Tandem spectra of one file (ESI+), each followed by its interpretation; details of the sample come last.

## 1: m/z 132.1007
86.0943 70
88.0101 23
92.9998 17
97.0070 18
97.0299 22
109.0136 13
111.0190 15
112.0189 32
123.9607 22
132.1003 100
Composition C6H14NO2+; not identified further. A better scan would help confirm this. Retention time: 11.1 min.

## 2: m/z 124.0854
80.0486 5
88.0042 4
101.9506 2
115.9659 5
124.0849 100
Tentative composition C6H10N3+. A better scan would help confirm this. Retention time: 11.1 min.

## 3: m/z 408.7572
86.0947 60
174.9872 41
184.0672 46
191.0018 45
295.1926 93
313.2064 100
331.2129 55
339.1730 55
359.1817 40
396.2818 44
Not annotated. Retention time: 11.1 min.

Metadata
Species: Mus musculus
Mass spectrometer: maXis
Study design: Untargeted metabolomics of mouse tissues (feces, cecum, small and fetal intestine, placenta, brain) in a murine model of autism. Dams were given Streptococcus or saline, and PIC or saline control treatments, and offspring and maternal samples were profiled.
Dataset: CalTech murine model autism study
Tags: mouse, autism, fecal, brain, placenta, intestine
